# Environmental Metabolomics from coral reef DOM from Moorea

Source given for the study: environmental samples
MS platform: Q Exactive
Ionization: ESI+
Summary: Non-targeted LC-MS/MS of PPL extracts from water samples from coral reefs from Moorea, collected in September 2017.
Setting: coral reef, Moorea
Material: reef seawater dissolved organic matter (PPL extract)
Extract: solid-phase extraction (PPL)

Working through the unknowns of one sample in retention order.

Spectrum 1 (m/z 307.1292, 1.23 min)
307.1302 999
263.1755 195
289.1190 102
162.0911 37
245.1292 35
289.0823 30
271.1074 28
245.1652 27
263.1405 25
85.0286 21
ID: Ion formula probably C15H19N2O5+.

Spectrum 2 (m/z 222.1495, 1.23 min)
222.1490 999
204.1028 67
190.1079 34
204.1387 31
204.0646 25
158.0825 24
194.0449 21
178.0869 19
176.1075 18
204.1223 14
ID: Ion formula probably C13H20NO2+.

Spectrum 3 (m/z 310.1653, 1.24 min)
310.1651 999 precursor
293.1121 35
292.1178 29
266.1493 25
292.1548 22 C16H22NO4+ (H2O lost)
100.1124 18 C6H14N+
124.1124 18 C8H14N+ (C8H10O5 lost)
265.1190 18
125.1160 16
247.1079 16
ID: Composition C16H24NO5+; not identified further. Another ion of the same compound would help confirm this.

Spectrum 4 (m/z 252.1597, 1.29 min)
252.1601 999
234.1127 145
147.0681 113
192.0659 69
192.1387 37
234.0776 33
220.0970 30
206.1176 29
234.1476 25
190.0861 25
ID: Ion formula probably C14H22NO3+.

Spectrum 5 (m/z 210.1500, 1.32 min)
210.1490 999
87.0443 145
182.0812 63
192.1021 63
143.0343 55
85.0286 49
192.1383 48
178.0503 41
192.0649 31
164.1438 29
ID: Composition C12H20NO2+; not identified further.

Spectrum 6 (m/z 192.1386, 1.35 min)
192.1385 999 precursor
119.0494 491 C8H7O+ (C4H11N lost)
119.9938 45
127.0392 33
100.0759 28 C5H10NO+ (C7H8 lost)
146.0965 28 C10H12N+ (C2H6O lost)
160.0868 26
174.0914 23
174.1279 21 C12H16N+ (H2O lost)
ID: Composition C12H18NO+; not identified further. A better scan would help confirm this.

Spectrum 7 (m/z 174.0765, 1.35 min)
132.0657 999 C5H10NO3+ (C2H2O lost)
100.0394 450 C4H6NO2+ (C3H6O2 lost)
142.0501 339 C6H8NO3+ (CH4O lost)
114.0552 102 C5H8NO2+ (C2H4O2 lost)
128.0707 87 C6H10NO2+ (CH2O2 lost)
174.0762 83 precursor
96.0445 71 C5H6NO+ (C2H6O3 lost)
156.0658 61 C7H10NO3+ (H2O lost)
ID: Likely formula C7H11NO4 ([M+H]+, ion C7H12NO4+).

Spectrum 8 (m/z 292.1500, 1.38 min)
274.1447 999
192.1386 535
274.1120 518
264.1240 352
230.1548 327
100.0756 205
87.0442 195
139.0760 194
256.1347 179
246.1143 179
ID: By mass alone: 100.0756 C5H10NO+, 87.0442 C4H7O2+.

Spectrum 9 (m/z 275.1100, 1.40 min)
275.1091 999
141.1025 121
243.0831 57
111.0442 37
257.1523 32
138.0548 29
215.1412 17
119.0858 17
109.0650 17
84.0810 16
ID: Losses from the precursor: CH4O to 243.0831. By mass alone: 141.1025 C7H13N2O+, 138.0548 C7H8NO2+, 119.0858 C9H11+, 111.0442 C6H7O2+, 109.0650 C7H9O+, 84.0810 C5H10N+.

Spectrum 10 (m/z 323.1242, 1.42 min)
323.1246 999 precursor
305.1133 327 C15H17N2O5+ (H2O lost)
287.1031 75 C15H15N2O4+ (2 H2O lost)
273.1489 70
277.1169 68
305.1478 66
259.1072 63 C14H15N2O3+ (CH2O2 + H2O lost)
306.0972 58 C15H16NO6+ (NH3 lost)
261.1225 50
85.0285 49 C4H5O2+
ID: Ion formula probably C15H19N2O6+. A better scan would help confirm this.

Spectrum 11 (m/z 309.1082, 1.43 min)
309.1082 999 precursor
291.0977 497 C14H15N2O5+ (H2O lost)
273.0873 339 C14H13N2O4+ (2 H2O lost)
291.1338 221
255.0766 65 C14H11N2O3+ (3 H2O lost)
87.0443 46 C4H7O2+
263.1050 46
245.0942 39
292.0825 38 C14H14NO6+ (NH3 lost)
273.1202 28
ID: Likely formula C14H16N2O6 ([M+H]+, ion C14H17N2O6+).

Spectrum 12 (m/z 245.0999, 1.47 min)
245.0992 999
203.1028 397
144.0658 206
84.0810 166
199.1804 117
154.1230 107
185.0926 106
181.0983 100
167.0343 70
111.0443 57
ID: By mass alone: 84.0810 C5H10N+. Possible markers: 84.0810 (lysine or pipecolate immonium).

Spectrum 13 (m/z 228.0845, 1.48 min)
196.0584 999 C7H11NNaO4+ (CH4O lost)
228.0843 265 precursor
168.1386 246
210.1113 138
182.1167 114
182.0814 103
150.0919 100
115.0869 92
169.0862 88
210.1499 86
ID: Likely formula C8H15NO5 ([M+Na]+, ion C8H15NNaO5+).

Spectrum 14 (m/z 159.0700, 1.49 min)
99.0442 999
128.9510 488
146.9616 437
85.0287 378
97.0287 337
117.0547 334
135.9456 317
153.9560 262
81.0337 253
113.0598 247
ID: Reads as inorganic or metal-containing ion. A better scan would help confirm this.

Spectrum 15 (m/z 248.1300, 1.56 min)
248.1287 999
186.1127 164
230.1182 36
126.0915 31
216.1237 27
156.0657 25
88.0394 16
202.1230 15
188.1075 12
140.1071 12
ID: Ion formula probably C14H18NO3+.

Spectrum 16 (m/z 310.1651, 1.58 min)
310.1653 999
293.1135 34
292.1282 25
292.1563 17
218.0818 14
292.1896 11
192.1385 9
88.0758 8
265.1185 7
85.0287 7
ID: Ion formula probably C16H24NO5+. Another ion of the same compound would help confirm this.

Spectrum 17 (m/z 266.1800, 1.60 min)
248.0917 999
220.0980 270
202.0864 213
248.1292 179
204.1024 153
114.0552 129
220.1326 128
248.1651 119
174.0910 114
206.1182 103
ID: Unknown.

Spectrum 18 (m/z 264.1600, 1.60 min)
264.1598 999 precursor
246.1124 150
218.1177 50 C13H16NO2+ (C2H6O lost)
220.1332 48 C13H18NO2+ (C2H4O lost)
202.1232 35 C13H16NO+ (C2H6O2 lost)
138.0554 32 C7H8NO2+ (C8H14O lost)
246.1502 26 C15H20NO2+ (H2O lost)
204.1031 21 C12H14NO2+ (C3H8O lost)
126.0554 21 C6H8NO2+ (C9H14O lost)
190.0865 19 C11H12NO2+ (C4H10O lost)
ID: Composition C15H22NO3+; not identified further.

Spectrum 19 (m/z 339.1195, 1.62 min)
339.1190 999 precursor
321.1082 606 C15H17N2O6+ (H2O lost)
321.1444 257
293.1130 225 C14H17N2O5+ (CH2O2 lost)
275.1013 161 C11H17NO7+•
322.1346 143
276.0874 131 C14H14NO5+ (CH5NO2 lost)
303.0954 128
322.0952 113
173.0957 99 C12H13O+ (C3H6N2O6 lost)
ID: Likely formula C15H18N2O7 ([M+H]+, ion C15H19N2O7+).

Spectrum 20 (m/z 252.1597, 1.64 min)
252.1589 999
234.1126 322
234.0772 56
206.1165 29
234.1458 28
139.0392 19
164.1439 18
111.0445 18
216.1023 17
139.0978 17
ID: Ion formula probably C14H22NO3+.

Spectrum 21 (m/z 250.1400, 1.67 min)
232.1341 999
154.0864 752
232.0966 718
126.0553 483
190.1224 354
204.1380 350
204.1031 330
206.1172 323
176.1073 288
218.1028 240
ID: By mass alone: 154.0864 C8H12NO2+, 126.0553 C6H8NO2+.

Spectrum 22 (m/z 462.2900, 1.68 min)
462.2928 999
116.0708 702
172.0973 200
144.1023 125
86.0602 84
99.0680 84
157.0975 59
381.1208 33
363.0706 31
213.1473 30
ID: By mass alone: 172.0973 C8H14NO3+, 157.0975 C7H13N2O2+, 144.1023 C7H14NO2+, 116.0708 C5H10NO2+, 86.0602 C4H8NO+.

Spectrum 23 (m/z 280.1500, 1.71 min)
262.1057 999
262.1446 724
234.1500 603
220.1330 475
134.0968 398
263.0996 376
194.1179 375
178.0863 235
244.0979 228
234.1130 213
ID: By mass alone: 134.0968 C9H12N+.

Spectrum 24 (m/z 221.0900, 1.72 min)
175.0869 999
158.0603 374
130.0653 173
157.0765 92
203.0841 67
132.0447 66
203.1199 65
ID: Unassigned.

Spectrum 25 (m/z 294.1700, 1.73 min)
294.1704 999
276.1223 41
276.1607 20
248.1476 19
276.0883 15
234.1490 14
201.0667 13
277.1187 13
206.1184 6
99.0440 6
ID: Composition C16H24NO4+; not identified further. A better scan would help confirm this.

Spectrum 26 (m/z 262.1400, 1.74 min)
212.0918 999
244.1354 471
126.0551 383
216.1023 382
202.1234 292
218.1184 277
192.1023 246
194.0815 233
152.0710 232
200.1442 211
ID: By mass alone: 152.0710 C8H10NO2+, 126.0551 C6H8NO2+.

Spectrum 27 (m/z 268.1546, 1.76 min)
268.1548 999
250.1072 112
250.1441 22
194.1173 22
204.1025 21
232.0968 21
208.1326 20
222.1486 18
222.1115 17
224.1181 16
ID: Composition C14H22NO4+; not identified further.

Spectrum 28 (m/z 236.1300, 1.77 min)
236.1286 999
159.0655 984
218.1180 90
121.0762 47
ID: Ion formula probably C13H18NO3+.

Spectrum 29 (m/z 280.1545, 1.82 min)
280.1551 999 precursor
262.1061 45
262.1444 41 C15H20NO3+ (H2O lost)
234.1495 28 C14H20NO2+ (CH2O2 lost)
134.0966 19 C9H12N+ (C6H10O4 lost)
220.1338 17 C13H18NO2+ (C2H4O2 lost)
234.1131 16 C13H16NO3+ (C2H6O lost)
216.1024 13 C13H14NO2+ (C2H8O2 lost)
182.1176 12 C10H16NO2+ (C5H6O2 lost)
120.0810 12 C8H10N+ (C7H12O4 lost)
ID: Composition C15H22NO4+; not identified further.

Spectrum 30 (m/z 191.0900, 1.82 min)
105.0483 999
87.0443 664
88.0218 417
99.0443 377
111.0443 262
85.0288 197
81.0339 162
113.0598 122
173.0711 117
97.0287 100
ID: By mass alone: 113.0598 C6H9O2+, 99.0443 C5H7O2+, 87.0443 C4H7O2+, 85.0288 C4H5O2+.
